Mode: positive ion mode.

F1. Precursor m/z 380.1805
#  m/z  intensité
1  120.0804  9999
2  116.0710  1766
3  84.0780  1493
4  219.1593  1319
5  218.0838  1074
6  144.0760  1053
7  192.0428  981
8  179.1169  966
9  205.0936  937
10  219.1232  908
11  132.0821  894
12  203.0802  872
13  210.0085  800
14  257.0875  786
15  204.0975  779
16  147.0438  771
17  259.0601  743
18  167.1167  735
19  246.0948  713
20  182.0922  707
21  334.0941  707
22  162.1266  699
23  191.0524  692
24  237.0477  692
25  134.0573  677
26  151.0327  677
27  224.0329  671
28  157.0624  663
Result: By mass alone: 144.0760 C5H10N3O2+, 120.0804 C8H10N+, 116.0710 C5H10NO2+. RT = 1.1 min

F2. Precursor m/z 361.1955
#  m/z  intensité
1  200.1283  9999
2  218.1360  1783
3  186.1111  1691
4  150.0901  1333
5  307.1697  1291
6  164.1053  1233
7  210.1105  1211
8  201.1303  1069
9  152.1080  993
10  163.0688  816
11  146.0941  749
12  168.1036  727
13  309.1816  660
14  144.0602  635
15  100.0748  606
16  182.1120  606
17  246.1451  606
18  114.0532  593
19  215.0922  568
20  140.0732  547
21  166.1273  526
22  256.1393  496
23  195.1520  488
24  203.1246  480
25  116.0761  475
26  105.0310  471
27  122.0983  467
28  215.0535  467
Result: Tentative composition C16H29N2O7+. This scan alone may not settle the call. RT = 1.3 min

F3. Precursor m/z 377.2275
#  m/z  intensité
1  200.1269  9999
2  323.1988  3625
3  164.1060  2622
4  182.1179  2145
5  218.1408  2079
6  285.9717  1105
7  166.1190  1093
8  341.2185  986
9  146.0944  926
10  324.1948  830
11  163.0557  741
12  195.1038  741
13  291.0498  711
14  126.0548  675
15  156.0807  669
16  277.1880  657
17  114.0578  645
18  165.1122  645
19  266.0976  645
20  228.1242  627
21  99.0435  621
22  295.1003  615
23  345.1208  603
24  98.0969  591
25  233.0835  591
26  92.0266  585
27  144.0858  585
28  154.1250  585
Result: By mass alone: 156.0807 C11H10N+, 126.0548 C6H8NO2+, 98.0969 C6H12N+. RT = 2.1 min

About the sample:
Sample origin: Mus musculus
Acquired on: impact
Material: caecum tissue
Extract: methanol-water (1:1)
Method: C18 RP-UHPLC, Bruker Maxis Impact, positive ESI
Health: healthy
Study: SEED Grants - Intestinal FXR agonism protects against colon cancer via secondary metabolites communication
